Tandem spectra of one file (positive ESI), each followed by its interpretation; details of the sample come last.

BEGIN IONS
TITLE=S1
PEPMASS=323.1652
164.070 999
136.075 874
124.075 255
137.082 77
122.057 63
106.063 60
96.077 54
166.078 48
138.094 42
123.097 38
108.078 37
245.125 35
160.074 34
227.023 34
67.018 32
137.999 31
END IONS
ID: Ion formula probably C16H23N2O5+. A better scan would help confirm this. Confidence 0.87. It comes off at 191 s.
Assigned peaks: 164.070 C9H10NO2+ loss of C7H13NO3; 137.082 C5H13O4+ loss of C11H10N2O; 136.075 C8H10NO+ loss of C8H13NO4; 106.063 C7H8N+

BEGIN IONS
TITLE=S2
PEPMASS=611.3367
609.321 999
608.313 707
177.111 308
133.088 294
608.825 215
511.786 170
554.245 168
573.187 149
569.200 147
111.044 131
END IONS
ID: Ion formula probably C33H45N4O7+. What was isolated is the M+2 isotope of that ion. Confidence 0.71. It comes off at 228 s.

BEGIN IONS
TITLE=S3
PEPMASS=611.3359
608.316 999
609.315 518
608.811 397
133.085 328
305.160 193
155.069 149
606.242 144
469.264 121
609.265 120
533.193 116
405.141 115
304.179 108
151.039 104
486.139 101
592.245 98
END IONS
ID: Ion formula probably C33H45N4O7+. What was isolated is the M+2 isotope of that ion. It comes off at 229 s.

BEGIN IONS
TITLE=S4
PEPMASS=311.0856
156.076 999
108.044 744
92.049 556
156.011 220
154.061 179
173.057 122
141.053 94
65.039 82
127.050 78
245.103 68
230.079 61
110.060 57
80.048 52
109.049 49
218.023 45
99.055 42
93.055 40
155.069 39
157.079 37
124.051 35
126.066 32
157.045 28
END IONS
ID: [M+H]+ of C12H14N4O4S; best candidate, uncertain: Sulfadimethoxine, COc1cc(NS(=O)(=O)c2ccc(N)cc2)nc(OC)n1. A better scan would help confirm this. Confidence 0.63. It comes off at 234 s.
Possible structures for C12H14N4O4S [M+H]+ (probability): Sulfadimethoxine, COc1cc(NS(=O)(=O)c2ccc(N)cc2)nc(OC)n1 0.63; Sulfadoxine, COc1ncnc(NS(=O)(=O)c2ccc(N)cc2)c1OC 0.06; sulphamoprine, COc1cc(OC)nc(NS(=O)(=O)c2ccc(N)cc2)n1 0.05; none of these 0.26
Assigned peaks: 245.103 C12H13N4O2+ loss of H2O2S; 218.023 C6H8N3O4S+ loss of C6H7N; 156.076 C6H10N3O2+ loss of C6H5NO2S; 156.011 C6H6NO2S+ loss of C6H9N3O2; 154.061 C6H8N3O2+ loss of C6H7NO2S; 141.053 C7H9O3+ loss of C5H6N4OS; 127.050 C5H7N2O2+ loss of C7H8N2O2S; 110.060 C6H8NO+; 108.044 C6H6NO+; 99.055 C4H7N2O+; 92.049 C6H6N+; 80.048 C5H6N+; 65.039 C5H5+

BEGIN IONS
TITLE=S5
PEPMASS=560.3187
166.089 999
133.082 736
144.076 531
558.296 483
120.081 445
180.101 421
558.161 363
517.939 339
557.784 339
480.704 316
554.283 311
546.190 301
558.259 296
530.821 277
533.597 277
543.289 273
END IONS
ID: Ion formula probably C29H47NNaO8+. Another ion of the same compound would help confirm this. It comes off at 241 s.

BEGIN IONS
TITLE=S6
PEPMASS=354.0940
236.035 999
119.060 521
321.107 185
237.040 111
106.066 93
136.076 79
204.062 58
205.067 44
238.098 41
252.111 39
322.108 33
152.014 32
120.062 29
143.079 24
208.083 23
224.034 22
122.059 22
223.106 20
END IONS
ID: Ion formula probably C16H15F3N3OS+. A better scan would help confirm this. Confidence 0.59. It comes off at 248 s.
Possible structures for C16H14F3N3OS [M+H]+ (probability): Cc1c(OCC(F)(F)F)ccnc1CSc1nc2ccccc2[nH]1 0.44; none of these 0.56
Assigned peaks: 238.098 C14H12N3O+ loss of C2H3F3S; 205.067 C12H13OS+ loss of C4H2F3N3; 136.076 C8H10NO+

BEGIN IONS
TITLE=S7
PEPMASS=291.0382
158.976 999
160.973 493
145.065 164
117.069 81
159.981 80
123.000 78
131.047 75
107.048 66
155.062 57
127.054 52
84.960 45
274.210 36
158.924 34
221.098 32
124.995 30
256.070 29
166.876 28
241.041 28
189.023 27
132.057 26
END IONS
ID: Reads as calcium adduct ion (CaC7H13N3O7+). Confidence 0.51. It comes off at 255 s.

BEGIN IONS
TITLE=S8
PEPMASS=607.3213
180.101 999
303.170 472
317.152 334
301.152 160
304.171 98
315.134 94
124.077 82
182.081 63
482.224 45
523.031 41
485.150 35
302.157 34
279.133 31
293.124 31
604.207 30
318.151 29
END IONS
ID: Likely formula C33H42N4O7 ([M+H]+, ion C33H43N4O7+). Confidence 0.87. It comes off at 262 s.
Assigned peaks: 482.224 C26H32N3O6+ loss of C7H11NO; 182.081 C9H12NO3+; 180.101 C10H14NO2+

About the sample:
Organism or sample type: Homo sapiens
Mass spectrometer: maXis
Preparation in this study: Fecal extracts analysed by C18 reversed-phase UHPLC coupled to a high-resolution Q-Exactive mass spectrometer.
Material: feces
Clinical group: ulcerative colitis
Study: IBD Severity Part 2 Human Samples
